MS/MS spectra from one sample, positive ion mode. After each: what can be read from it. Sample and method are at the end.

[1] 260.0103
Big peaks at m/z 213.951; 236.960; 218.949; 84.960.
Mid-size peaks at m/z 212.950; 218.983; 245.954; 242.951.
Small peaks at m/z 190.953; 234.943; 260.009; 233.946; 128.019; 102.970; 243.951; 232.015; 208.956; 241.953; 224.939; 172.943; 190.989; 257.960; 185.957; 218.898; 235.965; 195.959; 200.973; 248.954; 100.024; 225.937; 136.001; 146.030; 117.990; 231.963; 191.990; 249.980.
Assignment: Reads as inorganic or metal-containing ion. Estimated probability 0.80. Observed at 36 s.

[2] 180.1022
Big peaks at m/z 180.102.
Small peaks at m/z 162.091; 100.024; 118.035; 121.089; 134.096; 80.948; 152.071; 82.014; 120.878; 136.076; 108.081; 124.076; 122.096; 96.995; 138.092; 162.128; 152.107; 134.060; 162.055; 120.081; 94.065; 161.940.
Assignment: C10H14NO2+; most likely C10H13NO2 as [M+H]+. No structure assigned. A better scan would help confirm this. Estimated probability 0.80. Observed at 43 s.
Peak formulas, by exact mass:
180.102 C10H14NO2+ (precursor)
162.091 C10H12NO+ loss of H2O
152.107 C9H14NO+ loss of CO
152.071 C8H10NO2+ loss of C2H4
138.092 C8H12NO+ loss of C2H2O
136.076 C8H10NO+ loss of C2H4O
134.096 C9H12N+ loss of CH2O2
134.060 C8H8NO+ loss of C2H6O
124.076 C7H10NO+ loss of C3H4O
122.096 C8H12N+ loss of C2H2O2
121.089 C8H11N+•
120.081 C8H10N+ loss of C2H4O2
108.081 C7H10N+ loss of C3H4O2
Possible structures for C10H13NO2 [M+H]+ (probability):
fusaric acid, CCCCc1ccc(C(=O)O)nc1 (21%)
CC(O)=C1CC(=O)C2=C1CCCN2 (8%)
not listed (71%)

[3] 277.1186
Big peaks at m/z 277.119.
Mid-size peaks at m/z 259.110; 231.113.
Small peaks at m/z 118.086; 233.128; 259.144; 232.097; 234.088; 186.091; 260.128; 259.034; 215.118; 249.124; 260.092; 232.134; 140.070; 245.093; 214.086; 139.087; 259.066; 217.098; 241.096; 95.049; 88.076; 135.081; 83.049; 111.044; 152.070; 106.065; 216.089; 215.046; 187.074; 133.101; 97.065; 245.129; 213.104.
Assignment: Composition C14H17N2O4+; not identified further. Estimated probability 1.00. Observed at 137 s.
Peak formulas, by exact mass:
277.119 C14H17N2O4+ (precursor)
260.092 C14H14NO4+ loss of NH3
249.124 C13H17N2O3+ loss of CO
245.093 C13H13N2O3+ loss of CH4O
233.128 C13H17N2O2+ loss of CO2
232.097 C13H14NO3+ loss of CH3NO
231.113 C13H15N2O2+ loss of CH2O2
217.098 C12H13N2O2+ loss of C2H4O2
215.118 C13H15N2O+ loss of CH2O3
214.086 C13H12NO2+ loss of CH5NO2
186.091 C12H12NO+ loss of C2H5NO3
140.070 C7H10NO2+ loss of C7H7NO2
139.087 C7H11N2O+ loss of C7H6O3
118.086 C5H12NO2+ loss of C9H5NO2

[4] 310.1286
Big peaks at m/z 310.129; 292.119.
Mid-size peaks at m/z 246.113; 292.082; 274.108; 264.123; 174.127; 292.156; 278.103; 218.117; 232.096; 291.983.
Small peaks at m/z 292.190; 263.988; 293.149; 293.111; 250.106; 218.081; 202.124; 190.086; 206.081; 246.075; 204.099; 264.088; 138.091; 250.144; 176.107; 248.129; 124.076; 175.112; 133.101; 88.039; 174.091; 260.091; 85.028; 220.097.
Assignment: C15H20NO6+; most likely C15H19NO6 as [M+H]+. No structure assigned. Estimated probability 0.90. Observed at 199 s.
Peak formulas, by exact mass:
310.129 C15H20NO6+ (precursor)
292.119 C15H18NO5+ loss of H2O
278.103 C14H16NO5+ loss of CH4O
274.108 C15H16NO4+ loss of 2 H2O
264.123 C14H18NO4+ loss of CH2O2
260.091 C14H14NO4+ loss of CH6O2
248.129 C14H18NO3+ loss of CH2O3
246.113 C14H16NO3+ loss of CH2O2 + H2O
232.096 C13H14NO3+ loss of C2H6O3
220.097 C12H14NO3+ loss of C3H6O3
218.117 C13H16NO2+ loss of C2H4O4
218.081 C12H12NO3+ loss of C3H8O3
206.081 C11H12NO3+ loss of C4H8O3
202.124 C13H16NO+ loss of C2H4O5
190.086 C11H12NO2+ loss of C4H8O4
176.107 C11H14NO+ loss of C4H6O5
175.112 C12H15O+ loss of C3H5NO5
174.127 C12H16N+ loss of C3H4O6
174.091 C11H12NO+ loss of C4H8O5
138.091 C8H12NO+ loss of C7H8O5
133.101 C10H13+ loss of C5H7NO6
124.076 C7H10NO+ loss of C8H10O5
88.039 C3H6NO2+
85.028 C4H5O2+

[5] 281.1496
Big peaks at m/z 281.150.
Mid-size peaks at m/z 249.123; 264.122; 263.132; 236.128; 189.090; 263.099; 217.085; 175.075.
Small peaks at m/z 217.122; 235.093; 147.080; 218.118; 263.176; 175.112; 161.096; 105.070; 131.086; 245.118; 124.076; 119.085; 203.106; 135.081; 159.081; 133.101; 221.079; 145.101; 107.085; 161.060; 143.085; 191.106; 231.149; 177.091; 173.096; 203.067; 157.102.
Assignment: Ion formula probably C14H21N2O4+. Estimated probability 0.81. Observed at 233 s.
Peak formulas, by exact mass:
281.150 C14H21N2O4+ (precursor)
249.123 C13H17N2O3+ loss of CH4O
236.128 C13H18NO3+ loss of CH3NO
218.118 C13H16NO2+ loss of CH5NO2
203.106 C13H15O2+ loss of CH6N2O2
191.106 C12H15O2+ loss of C2H6N2O2
189.090 C12H13O2+ loss of C2H8N2O2
177.091 C11H13O2+ loss of C3H8N2O2
175.112 C12H15O+ loss of C2H6N2O3
175.075 C11H11O2+ loss of C3H10N2O2
173.096 C12H13O+ loss of C2H8N2O3
161.096 C11H13O+ loss of C3H8N2O3
161.060 C10H9O2+ loss of C4H12N2O2
159.081 C11H11O+ loss of C3H10N2O3
157.102 C12H13+ loss of C2H8N2O4
147.080 C10H11O+ loss of C4H10N2O3
145.101 C11H13+ loss of C3H8N2O4
143.085 C11H11+ loss of C3H10N2O4
135.081 C9H11O+ loss of C5H10N2O3
133.101 C10H13+ loss of C4H8N2O4
131.086 C10H11+ loss of C4H10N2O4
124.076 C7H10NO+ loss of C7H11NO3
119.085 C9H11+ loss of C5H10N2O4
107.085 C8H11+ loss of C6H10N2O4
105.070 C8H9+ loss of C6H12N2O4

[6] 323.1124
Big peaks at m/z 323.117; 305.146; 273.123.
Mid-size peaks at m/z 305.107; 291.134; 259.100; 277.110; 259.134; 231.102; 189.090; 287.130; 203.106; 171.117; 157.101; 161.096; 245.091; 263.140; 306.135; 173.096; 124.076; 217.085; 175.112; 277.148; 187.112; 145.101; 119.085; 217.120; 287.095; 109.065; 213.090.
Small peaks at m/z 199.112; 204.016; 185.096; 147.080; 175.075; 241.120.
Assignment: Neutral losses: C6H8O6 to 147.080. Fragments with one fitting formula: 157.101 C12H13+, 145.101 C11H13+, 124.076 C7H10NO+, 119.085 C9H11+, 109.065 C7H9O+. Observed at 240 s.

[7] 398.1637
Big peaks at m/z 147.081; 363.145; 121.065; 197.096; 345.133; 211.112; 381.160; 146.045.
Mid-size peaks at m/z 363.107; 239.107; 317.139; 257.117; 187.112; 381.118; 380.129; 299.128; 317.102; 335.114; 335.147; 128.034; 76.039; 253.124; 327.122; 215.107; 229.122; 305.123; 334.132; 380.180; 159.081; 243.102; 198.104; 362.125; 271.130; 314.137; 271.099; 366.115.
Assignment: Fragments with one fitting formula: 146.045 C5H8NO4+, 128.034 C5H6NO3+, 121.065 C8H9O+, 76.039 C2H6NO2+. Observed at 242 s.

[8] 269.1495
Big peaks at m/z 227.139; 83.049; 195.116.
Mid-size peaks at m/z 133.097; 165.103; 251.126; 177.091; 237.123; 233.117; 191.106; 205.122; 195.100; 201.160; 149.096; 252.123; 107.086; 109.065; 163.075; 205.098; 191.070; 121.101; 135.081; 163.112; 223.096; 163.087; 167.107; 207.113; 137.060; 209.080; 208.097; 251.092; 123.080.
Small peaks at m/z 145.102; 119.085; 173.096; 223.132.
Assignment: Ion formula probably C13H21N2O4+. Another ion of the same compound would help confirm this. Estimated probability 0.63. Observed at 288 s.
Peak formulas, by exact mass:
252.123 C13H18NO4+ loss of NH3
237.123 C12H17N2O3+ loss of CH4O
227.139 C11H19N2O3+ loss of C2H2O
223.096 C12H15O4+ loss of CH6N2
209.080 C11H13O4+ loss of C2H8N2
208.097 C11H14NO3+ loss of C2H7NO
207.113 C11H15N2O2+ loss of C2H6O2
205.098 C11H13N2O2+ loss of C2H8O2
191.106 C12H15O2+ loss of CH6N2O2
191.070 C11H11O3+ loss of C2H10N2O
177.091 C11H13O2+ loss of C2H8N2O2
173.096 C12H13O+ loss of CH8N2O3
167.107 C10H15O2+ loss of C3H6N2O2
165.103 C9H13N2O+ loss of C4H8O3
163.112 C11H15O+ loss of C2H6N2O3
163.087 C9H11N2O+ loss of C4H10O3
163.075 C10H11O2+ loss of C3H10N2O2
149.096 C10H13O+ loss of C3H8N2O3
145.102 C11H13+ loss of C2H8N2O4
137.060 C8H9O2+ loss of C5H12N2O2
135.081 C9H11O+ loss of C4H10N2O3
133.097 C5H13N2O2+ loss of C8H8O2
121.101 C9H13+ loss of C4H8N2O4
119.085 C9H11+ loss of C4H10N2O4
109.065 C7H9O+ loss of C6H12N2O3
107.086 C8H11+ loss of C5H10N2O4
83.049 C5H7O+ loss of C8H14N2O3

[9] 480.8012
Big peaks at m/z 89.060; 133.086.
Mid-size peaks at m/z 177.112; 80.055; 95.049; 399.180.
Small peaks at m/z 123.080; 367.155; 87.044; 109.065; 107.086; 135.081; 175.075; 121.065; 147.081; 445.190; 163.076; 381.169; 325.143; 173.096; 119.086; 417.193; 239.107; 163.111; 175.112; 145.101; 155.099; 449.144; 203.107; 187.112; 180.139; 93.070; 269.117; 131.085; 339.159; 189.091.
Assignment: Fragments with one fitting formula: 163.111 C11H15O+, 145.101 C11H13+, 135.081 C9H11O+, 133.086 C6H13O3+, 131.085 C10H11+, 121.065 C8H9O+, 119.086 C9H11+, 109.065 C7H9O+, 107.086 C8H11+, 95.049 C6H7O+, 93.070 C7H9+, 89.060 C4H9O2+, 87.044 C4H7O2+. Observed at 331 s.

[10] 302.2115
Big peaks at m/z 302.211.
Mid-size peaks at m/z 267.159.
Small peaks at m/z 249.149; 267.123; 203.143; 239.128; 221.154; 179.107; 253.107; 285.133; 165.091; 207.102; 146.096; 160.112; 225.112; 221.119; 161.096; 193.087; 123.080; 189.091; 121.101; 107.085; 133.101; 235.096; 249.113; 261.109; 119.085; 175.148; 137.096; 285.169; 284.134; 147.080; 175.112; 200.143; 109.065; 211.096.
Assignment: Fragments with one fitting formula: 165.091 C10H13O2+, 161.096 C11H13O+, 146.096 C10H12N+, 137.096 C9H13O+, 133.101 C10H13+, 121.101 C9H13+, 119.085 C9H11+, 109.065 C7H9O+, 107.085 C8H11+. Observed at 360 s.

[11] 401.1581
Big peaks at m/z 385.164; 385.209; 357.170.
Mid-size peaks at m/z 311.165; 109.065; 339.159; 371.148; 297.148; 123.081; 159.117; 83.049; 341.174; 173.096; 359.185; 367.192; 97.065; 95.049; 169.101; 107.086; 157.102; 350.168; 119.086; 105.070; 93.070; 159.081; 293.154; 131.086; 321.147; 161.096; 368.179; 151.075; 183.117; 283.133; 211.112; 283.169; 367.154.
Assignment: Ion formula probably C20H26NaO7+. Another ion of the same compound would help confirm this. Estimated probability 0.53. Observed at 394 s.
Peak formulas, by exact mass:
371.148 C19H24NaO6+ loss of CH2O
321.147 C19H22NaO3+ loss of CH4O4
297.148 C19H21O3+ loss of CH5NaO4
283.169 C19H23O2+ loss of CH3NaO5
283.133 C18H19O3+ loss of C2H7NaO4
211.112 C15H15O+ loss of C5H11NaO6
183.117 C14H15+
173.096 C12H13O+
169.101 C13H13+
161.096 C11H13O+
159.117 C12H15+
159.081 C11H11O+
157.102 C12H13+
151.075 C9H11O2+
131.086 C10H11+
119.086 C9H11+
109.065 C7H9O+
107.086 C8H11+
105.070 C8H9+
97.065 C6H9O+
95.049 C6H7O+
93.070 C7H9+
83.049 C5H7O+

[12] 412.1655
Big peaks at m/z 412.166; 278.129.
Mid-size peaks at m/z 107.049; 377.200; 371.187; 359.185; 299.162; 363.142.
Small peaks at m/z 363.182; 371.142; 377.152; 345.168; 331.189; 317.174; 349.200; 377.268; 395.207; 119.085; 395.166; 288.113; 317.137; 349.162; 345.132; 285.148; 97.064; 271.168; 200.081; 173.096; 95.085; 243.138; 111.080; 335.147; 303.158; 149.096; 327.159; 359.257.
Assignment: [M+H]+ of C25H21N3O3; best candidate, uncertain: Coelenteramide, O=C(Cc1ccc(O)cc1)Nc1ncc(-c2ccc(O)cc2)nc1Cc1ccccc1. Observed at 479 s.

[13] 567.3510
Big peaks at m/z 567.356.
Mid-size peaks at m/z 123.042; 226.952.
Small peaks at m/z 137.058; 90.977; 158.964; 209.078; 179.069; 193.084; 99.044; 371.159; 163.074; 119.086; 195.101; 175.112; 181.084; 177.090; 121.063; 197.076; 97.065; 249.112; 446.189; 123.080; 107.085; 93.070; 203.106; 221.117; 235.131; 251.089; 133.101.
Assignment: Fragments with one fitting formula: 133.101 C10H13+, 119.086 C9H11+, 107.085 C8H11+, 99.044 C5H7O2+, 97.065 C6H9O+, 93.070 C7H9+. Observed at 615 s.

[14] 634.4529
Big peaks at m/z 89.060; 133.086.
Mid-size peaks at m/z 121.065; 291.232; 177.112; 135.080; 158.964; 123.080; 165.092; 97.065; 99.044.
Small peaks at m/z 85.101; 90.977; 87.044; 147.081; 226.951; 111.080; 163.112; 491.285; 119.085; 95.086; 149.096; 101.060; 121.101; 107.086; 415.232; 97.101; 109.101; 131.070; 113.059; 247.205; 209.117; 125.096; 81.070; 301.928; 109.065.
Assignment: [M+NH4]+ of C33H60O10; best candidate, uncertain: Nonoxynol-9, CCCCCCCCCc1ccc(OCCOCCOCCOCCOCCOCCOCCOCCOCCO)cc1. Class: Phenol ethers. Estimated probability 0.58. Observed at 642 s.
Peak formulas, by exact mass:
491.285 C24H43O10+ loss of C9H21N
291.232 C19H31O2+
209.117 C12H17O3+
177.112 C8H17O4+
165.092 C10H13O2+
163.112 C11H15O+
149.096 C10H13O+
147.081 C10H11O+
135.080 C9H11O+
133.086 C6H13O3+
131.070 C6H11O3+
125.096 C8H13O+
121.101 C9H13+
121.065 C8H9O+
119.085 C9H11+
113.059 C6H9O2+
111.080 C7H11O+
109.101 C8H13+
109.065 C7H9O+
107.086 C8H11+
101.060 C5H9O2+
99.044 C5H7O2+
97.101 C7H13+
97.065 C6H9O+
95.086 C7H11+
89.060 C4H9O2+
87.044 C4H7O2+
85.101 C6H13+
81.070 C6H9+
Possible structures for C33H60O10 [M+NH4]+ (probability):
Nonoxynol-9, CCCCCCCCCc1ccc(OCCOCCOCCOCCOCCOCCOCCOCCOCCO)cc1 (58%)
CCC(C)CCC(CC)c1ccc(OCCOCCOCCOCCOCCOCCOCCOCCOCCO)cc1 (6%)
CCC(C)CC(C)(CC)c1ccc(OCCOCCOCCOCCOCCOCCOCCOCCOCCO)cc1 (5%)
CCCCCCCCCc1ccccc1OCCOCCOCCOCCOCCOCCOCCOCCOCCO (3%)
not listed (28%)

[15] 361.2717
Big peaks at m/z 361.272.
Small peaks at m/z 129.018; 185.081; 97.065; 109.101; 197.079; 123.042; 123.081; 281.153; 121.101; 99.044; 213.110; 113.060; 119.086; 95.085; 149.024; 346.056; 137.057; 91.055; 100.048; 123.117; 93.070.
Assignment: C21H38NaO3+; most likely C21H38O3 as [M+Na]+. No structure assigned. Another ion of the same compound would help confirm this. Estimated probability 0.86. Observed at 649 s.
Peak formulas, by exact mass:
361.272 C21H38NaO3+ (precursor)
137.057 C6H10NaO2+
123.117 C9H15+
123.042 C5H8NaO2+
121.101 C9H13+
119.086 C9H11+
113.060 C6H9O2+
109.101 C8H13+
99.044 C5H7O2+
97.065 C6H9O+
95.085 C7H11+
93.070 C7H9+
91.055 C7H7+

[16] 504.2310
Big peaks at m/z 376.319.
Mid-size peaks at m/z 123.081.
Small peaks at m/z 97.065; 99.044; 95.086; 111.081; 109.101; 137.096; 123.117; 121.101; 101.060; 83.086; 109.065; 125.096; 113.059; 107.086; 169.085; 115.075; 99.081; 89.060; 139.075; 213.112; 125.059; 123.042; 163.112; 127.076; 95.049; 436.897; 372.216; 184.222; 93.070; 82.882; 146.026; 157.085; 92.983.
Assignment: Fragments with one fitting formula: 137.096 C9H13O+, 125.096 C8H13O+, 123.117 C9H15+, 121.101 C9H13+, 115.075 C6H11O2+, 113.059 C6H9O2+, 111.081 C7H11O+, 109.101 C8H13+, 109.065 C7H9O+, 107.086 C8H11+, 101.060 C5H9O2+, 99.044 C5H7O2+, 97.065 C6H9O+, 95.086 C7H11+. Observed at 679 s.

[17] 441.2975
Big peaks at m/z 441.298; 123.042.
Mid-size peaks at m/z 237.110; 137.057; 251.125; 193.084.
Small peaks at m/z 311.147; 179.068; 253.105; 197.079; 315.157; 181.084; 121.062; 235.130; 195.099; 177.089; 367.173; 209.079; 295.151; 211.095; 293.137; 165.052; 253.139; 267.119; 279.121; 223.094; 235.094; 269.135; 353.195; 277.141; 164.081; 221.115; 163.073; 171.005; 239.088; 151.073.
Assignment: Candidate ion formulas, none certain: C26H42NaO4+ (80% of fragment height). Observed at 737 s.

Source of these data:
Source given for the study: environmental samples
MS platform: Q Exactive
Study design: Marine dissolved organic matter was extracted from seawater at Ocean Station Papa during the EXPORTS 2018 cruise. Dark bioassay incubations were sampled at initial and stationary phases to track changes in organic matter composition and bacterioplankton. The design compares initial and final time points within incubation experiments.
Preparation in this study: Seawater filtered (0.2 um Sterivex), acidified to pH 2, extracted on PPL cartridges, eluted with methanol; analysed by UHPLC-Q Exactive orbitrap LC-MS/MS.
Time: initial
Extract: PPL solid-phase extraction, methanol eluate
Material: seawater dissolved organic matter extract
Setting: dark incubation experiment
Dataset: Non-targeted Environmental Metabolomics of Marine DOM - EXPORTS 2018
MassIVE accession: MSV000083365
